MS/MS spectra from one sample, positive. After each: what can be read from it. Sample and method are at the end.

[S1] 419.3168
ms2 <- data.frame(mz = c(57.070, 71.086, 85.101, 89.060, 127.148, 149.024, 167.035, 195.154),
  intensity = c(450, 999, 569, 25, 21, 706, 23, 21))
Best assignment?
Candidate ion formulas, none certain: C26H43O4+ 0.67. If right, neutral C26H42O4, [M+H]+. Assuming C26H43O4+: main product ions: 149.024 C8H5O3+, 85.101 C6H13+, 71.086 C5H11+, 57.070 C4H9+. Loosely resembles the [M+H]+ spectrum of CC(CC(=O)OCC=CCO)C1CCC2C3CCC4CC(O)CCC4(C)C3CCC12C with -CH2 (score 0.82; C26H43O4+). Retention 10.9 min.

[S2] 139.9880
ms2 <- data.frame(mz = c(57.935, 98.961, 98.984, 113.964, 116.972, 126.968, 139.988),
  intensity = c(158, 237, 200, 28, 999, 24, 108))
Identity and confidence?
Reads as inorganic or metal-containing ion. Retention 11.0 min.

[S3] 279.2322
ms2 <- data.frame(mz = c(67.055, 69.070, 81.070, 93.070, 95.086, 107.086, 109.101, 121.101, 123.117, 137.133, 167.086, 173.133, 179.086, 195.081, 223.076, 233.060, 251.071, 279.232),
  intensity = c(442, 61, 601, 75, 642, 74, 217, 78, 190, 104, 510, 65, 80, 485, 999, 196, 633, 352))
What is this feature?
Composition C18H31O2+; not identified further. Much of the strong signal is not assigned to this ion. Retention 11.0 min.

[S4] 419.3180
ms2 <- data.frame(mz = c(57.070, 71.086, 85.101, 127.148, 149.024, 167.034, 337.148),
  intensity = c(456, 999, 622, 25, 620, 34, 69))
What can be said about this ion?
By mass alone: 85.101 C6H13+, 71.086 C5H11+, 57.070 C4H9+. Retention 11.0 min.

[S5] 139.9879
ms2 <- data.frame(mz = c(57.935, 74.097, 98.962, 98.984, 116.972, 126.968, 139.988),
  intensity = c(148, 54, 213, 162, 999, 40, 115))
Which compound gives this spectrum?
Reads as inorganic or metal-containing ion. Retention 11.1 min.

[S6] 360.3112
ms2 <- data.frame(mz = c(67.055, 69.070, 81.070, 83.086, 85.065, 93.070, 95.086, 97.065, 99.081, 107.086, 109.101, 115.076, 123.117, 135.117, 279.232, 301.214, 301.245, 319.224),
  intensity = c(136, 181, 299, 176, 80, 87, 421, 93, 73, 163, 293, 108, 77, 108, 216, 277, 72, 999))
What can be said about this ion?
Composition C20H42NO4+; not identified further. This ion alone may not settle the call. Retention 11.1 min.
Assigned peaks: 279.232 = C18H31O2+ (loss of C2H11NO2) | 135.117 = C10H15+ | 123.117 = C9H15+ | 115.076 = C6H11O2+ | 109.101 = C8H13+ | 107.086 = C8H11+ | 99.081 = C6H11O+ | 97.065 = C6H9O+ | 95.086 = C7H11+ | 93.070 = C7H9+ | 85.065 = C5H9O+ | 83.086 = C6H11+ | 81.070 = C6H9+ | 69.070 = C5H9+ | 67.055 = C5H7+

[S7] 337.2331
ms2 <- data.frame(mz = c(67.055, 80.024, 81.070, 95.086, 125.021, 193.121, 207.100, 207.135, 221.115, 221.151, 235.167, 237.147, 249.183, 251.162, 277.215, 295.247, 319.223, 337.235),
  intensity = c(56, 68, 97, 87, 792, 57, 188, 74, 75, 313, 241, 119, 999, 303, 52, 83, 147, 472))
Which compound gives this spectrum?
Precursor loses H2O to 319.223. By mass alone: 95.086 C7H11+, 81.070 C6H9+, 67.055 C5H7+. Retention 11.1 min.

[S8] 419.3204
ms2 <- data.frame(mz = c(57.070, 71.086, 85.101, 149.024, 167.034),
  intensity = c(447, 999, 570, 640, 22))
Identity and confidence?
By mass alone: 85.101 C6H13+, 71.086 C5H11+, 57.070 C4H9+. Candidate ion formulas, none certain: C23H47O4S+ 0.10. Retention 11.2 min.

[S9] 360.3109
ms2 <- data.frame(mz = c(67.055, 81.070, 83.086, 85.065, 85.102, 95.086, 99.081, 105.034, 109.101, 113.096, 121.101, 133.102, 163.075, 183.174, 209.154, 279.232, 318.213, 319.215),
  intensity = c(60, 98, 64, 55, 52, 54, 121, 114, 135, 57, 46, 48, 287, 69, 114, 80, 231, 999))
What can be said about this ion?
By mass alone: 113.096 C7H13O+, 109.101 C8H13+, 99.081 C6H11O+, 95.086 C7H11+, 85.102 C6H13+, 85.065 C5H9O+, 83.086 C6H11+, 81.070 C6H9+, 67.055 C5H7+. Retention 11.2 min.

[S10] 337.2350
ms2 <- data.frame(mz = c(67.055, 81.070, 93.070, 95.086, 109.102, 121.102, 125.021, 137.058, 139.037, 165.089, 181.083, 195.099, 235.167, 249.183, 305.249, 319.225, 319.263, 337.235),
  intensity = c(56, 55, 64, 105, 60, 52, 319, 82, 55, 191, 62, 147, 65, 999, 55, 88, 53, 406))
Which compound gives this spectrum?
By mass alone: 109.102 C8H13+, 95.086 C7H11+, 93.070 C7H9+, 81.070 C6H9+, 67.055 C5H7+. Retention 11.2 min.

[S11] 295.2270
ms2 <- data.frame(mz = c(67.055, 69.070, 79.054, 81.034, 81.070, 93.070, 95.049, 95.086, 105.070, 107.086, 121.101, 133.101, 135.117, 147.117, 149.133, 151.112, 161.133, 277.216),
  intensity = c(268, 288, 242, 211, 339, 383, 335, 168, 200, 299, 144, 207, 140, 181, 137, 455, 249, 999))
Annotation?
Likely formula C18H30O3 ([M+H]+, ion C18H31O3+). Likely class: Fatty Acyls. Retention 11.2 min.
Assigned peaks: 277.216 = C18H29O2+ (loss of H2O) | 161.133 = C12H17+ (loss of C6H14O3) | 151.112 = C10H15O+ (loss of C8H16O2) | 149.133 = C11H17+ (loss of C7H14O3) | 147.117 = C11H15+ (loss of C7H16O3) | 135.117 = C10H15+ (loss of C8H16O3) | 133.101 = C10H13+ (loss of C8H18O3) | 107.086 = C8H11+ (loss of C10H20O3) | 105.070 = C8H9+ (loss of C10H22O3) | 95.086 = C7H11+ | 95.049 = C6H7O+ | 93.070 = C7H9+ | 81.070 = C6H9+ | 81.034 = C5H5O+ | 79.054 = C6H7+ | 69.070 = C5H9+ | 67.055 = C5H7+

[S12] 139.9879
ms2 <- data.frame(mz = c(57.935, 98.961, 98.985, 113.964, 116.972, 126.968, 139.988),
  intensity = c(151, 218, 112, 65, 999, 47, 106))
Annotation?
Reads as inorganic or metal-containing ion. Retention 11.2 min.

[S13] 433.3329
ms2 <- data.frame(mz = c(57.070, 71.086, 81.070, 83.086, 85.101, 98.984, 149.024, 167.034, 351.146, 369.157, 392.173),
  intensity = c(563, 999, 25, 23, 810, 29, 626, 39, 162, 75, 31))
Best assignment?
Likely formula C27H44O4 ([M+H]+, ion C27H45O4+). Retention 11.3 min.
Ranked candidates for C27H44O4 [M+H]+: CC(C)CCCCCCCOC(=O)c1ccccc1C(=O)OCCCCCCC(C)C (0.14) | 2-O-decyl 1-O-nonyl benzene-1,2-dicarboxylate, CCCCCCCCCCOC(=O)c1ccccc1C(=O)OCCCCCCCCC (0.09) | none of these (0.77)
Assigned peaks: 149.024 = C8H5O3+ | 85.101 = C6H13+ | 71.086 = C5H11+ | 57.070 = C4H9+

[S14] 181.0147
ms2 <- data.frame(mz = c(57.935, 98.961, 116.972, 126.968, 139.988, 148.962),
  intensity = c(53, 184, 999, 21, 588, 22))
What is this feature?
Reads as inorganic or metal-containing ion. Retention 11.3 min.

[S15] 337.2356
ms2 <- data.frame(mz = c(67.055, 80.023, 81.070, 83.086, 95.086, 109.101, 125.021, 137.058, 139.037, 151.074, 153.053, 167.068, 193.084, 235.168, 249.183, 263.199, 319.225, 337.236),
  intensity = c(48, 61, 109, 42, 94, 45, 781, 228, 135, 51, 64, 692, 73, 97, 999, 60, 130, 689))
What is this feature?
Tentative composition C18H34NaO4+. This ion alone may not settle the call. Retention 11.3 min.
Assigned peaks: 337.236 = C18H34NaO4+ (precursor) | 319.225 = C18H32NaO3+ (loss of H2O) | 263.199 = C15H28NaO2+ (loss of C3H6O2) | 249.183 = C14H26NaO2+ (loss of C4H8O2) | 235.168 = C13H24NaO2+ (loss of C5H10O2) | 193.084 = C9H14NaO3+ (loss of C9H20O) | 167.068 = C7H12NaO3+ (loss of C11H22O) | 153.053 = C6H10NaO3+ (loss of C12H24O) | 151.074 = C7H12NaO2+ (loss of C11H22O2) | 139.037 = C5H8NaO3+ (loss of C13H26O) | 137.058 = C6H10NaO2+ | 125.021 = C4H6NaO3+ | 109.101 = C8H13+ | 95.086 = C7H11+ | 83.086 = C6H11+ | 81.070 = C6H9+ | 67.055 = C5H7+

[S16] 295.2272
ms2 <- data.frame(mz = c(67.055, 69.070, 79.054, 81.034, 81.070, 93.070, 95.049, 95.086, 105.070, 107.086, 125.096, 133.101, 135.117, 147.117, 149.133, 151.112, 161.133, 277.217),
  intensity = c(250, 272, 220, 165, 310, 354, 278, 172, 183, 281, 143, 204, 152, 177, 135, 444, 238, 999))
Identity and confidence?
Likely formula C18H30O3 ([M+H]+, ion C18H31O3+). Retention 11.3 min.
Assigned peaks: 277.217 = C18H29O2+ (loss of H2O) | 161.133 = C12H17+ (loss of C6H14O3) | 151.112 = C10H15O+ (loss of C8H16O2) | 149.133 = C11H17+ (loss of C7H14O3) | 147.117 = C11H15+ (loss of C7H16O3) | 135.117 = C10H15+ (loss of C8H16O3) | 133.101 = C10H13+ (loss of C8H18O3) | 125.096 = C8H13O+ (loss of C10H18O2) | 107.086 = C8H11+ (loss of C10H20O3) | 105.070 = C8H9+ (loss of C10H22O3) | 95.086 = C7H11+ | 95.049 = C6H7O+ | 93.070 = C7H9+ | 81.070 = C6H9+ | 81.034 = C5H5O+ | 79.054 = C6H7+ | 69.070 = C5H9+ | 67.055 = C5H7+

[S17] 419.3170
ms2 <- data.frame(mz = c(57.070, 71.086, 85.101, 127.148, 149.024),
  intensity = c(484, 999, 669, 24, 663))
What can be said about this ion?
By mass alone: 85.101 C6H13+, 71.086 C5H11+, 57.070 C4H9+. Candidate ion formulas, none certain: C26H43O4+ 0.49. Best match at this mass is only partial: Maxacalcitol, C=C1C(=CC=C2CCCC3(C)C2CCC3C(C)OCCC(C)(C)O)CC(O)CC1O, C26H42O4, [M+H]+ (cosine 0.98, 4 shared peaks). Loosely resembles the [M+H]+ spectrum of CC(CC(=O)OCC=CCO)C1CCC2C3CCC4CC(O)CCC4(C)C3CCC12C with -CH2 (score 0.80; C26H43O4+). Retention 11.3 min.

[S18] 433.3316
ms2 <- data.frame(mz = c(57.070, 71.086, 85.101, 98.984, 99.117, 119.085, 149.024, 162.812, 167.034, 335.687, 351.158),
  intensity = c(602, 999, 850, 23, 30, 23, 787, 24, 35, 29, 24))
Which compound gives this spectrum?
Likely formula C27H44O4 ([M+H]+, ion C27H45O4+). Retention 11.4 min.
Ranked candidates for C27H44O4 [M+H]+: CC(C)CCCCCCCOC(=O)c1ccccc1C(=O)OCCCCCCC(C)C (0.14) | 2-O-decyl 1-O-nonyl benzene-1,2-dicarboxylate, CCCCCCCCCCOC(=O)c1ccccc1C(=O)OCCCCCCCCC (0.09) | none of these (0.77)
Assigned peaks: 149.024 = C8H5O3+ | 85.101 = C6H13+ | 71.086 = C5H11+ | 57.070 = C4H9+

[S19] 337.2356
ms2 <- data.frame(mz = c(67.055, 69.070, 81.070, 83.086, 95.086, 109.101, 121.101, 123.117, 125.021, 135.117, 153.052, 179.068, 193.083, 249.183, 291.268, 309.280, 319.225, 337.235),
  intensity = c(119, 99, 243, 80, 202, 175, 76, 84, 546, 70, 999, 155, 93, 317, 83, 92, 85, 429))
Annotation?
Tentative composition C18H34NaO4+. This ion alone may not settle the call. Retention 11.4 min.
Assigned peaks: 337.235 = C18H34NaO4+ (precursor) | 319.225 = C18H32NaO3+ (loss of H2O) | 249.183 = C14H26NaO2+ (loss of C4H8O2) | 193.083 = C9H14NaO3+ (loss of C9H20O) | 179.068 = C8H12NaO3+ (loss of C10H22O) | 153.052 = C6H10NaO3+ (loss of C12H24O) | 135.117 = C10H15+ | 125.021 = C4H6NaO3+ | 123.117 = C9H15+ | 109.101 = C8H13+ | 95.086 = C7H11+ | 83.086 = C6H11+ | 81.070 = C6H9+ | 69.070 = C5H9+ | 67.055 = C5H7+

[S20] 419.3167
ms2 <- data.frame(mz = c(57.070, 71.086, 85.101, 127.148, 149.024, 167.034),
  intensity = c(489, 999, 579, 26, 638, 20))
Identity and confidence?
Candidate ion formulas, none certain: C26H43O4+ 0.77. If right, neutral C26H42O4, [M+H]+. Assuming C26H43O4+: main product ions: 149.024 C8H5O3+, 85.101 C6H13+, 71.086 C5H11+, 57.070 C4H9+. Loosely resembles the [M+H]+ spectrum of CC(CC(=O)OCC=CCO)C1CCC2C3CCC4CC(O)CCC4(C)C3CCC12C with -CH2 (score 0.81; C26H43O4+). Retention 11.4 min.

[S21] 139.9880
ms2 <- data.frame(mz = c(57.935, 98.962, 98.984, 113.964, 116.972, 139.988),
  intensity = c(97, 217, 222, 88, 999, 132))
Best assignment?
Reads as inorganic or metal-containing ion. Retention 11.4 min.

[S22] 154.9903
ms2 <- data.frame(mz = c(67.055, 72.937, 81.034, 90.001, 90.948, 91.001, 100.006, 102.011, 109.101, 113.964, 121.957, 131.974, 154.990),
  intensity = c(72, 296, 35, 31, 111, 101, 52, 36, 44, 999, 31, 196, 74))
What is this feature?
Reads as inorganic or metal-containing ion. Retention 11.5 min.

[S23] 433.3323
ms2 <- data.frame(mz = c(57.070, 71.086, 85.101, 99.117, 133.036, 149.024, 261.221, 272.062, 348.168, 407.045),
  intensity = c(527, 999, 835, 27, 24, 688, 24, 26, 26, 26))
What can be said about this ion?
Likely formula C27H44O4 ([M+H]+, ion C27H45O4+). Retention 11.5 min.
Ranked candidates for C27H44O4 [M+H]+: CC(C)CCCCCCCOC(=O)c1ccccc1C(=O)OCCCCCCC(C)C (0.14) | 2-O-decyl 1-O-nonyl benzene-1,2-dicarboxylate, CCCCCCCCCCOC(=O)c1ccccc1C(=O)OCCCCCCCCC (0.09) | none of these (0.77)
Assigned peaks: 149.024 = C8H5O3+ | 85.101 = C6H13+ | 71.086 = C5H11+ | 57.070 = C4H9+

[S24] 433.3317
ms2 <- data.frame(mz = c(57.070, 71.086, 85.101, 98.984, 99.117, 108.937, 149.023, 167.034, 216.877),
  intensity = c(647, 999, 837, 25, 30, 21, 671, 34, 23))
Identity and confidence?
Likely formula C27H44O4 ([M+H]+, ion C27H45O4+). Retention 11.6 min.
Ranked candidates for C27H44O4 [M+H]+: CC(C)CCCCCCCOC(=O)c1ccccc1C(=O)OCCCCCCC(C)C (0.14) | 2-O-decyl 1-O-nonyl benzene-1,2-dicarboxylate, CCCCCCCCCCOC(=O)c1ccccc1C(=O)OCCCCCCCCC (0.09) | none of these (0.77)
Assigned peaks: 149.023 = C8H5O3+ | 85.101 = C6H13+ | 71.086 = C5H11+ | 57.070 = C4H9+

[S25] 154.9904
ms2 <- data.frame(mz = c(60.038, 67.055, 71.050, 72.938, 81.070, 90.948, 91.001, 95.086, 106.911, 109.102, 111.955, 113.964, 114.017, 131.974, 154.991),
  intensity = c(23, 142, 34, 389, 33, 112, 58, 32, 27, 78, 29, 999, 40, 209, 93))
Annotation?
Probably not a sample metabolite as such: iron adduct ion, FeC4H7N2O+. Retention 11.6 min.

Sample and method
Acquired on: Q Exactive
Method: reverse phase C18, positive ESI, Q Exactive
Extract: methanol-water 1:1
Material: Tomato
Data set: Burger ingredients common human diet
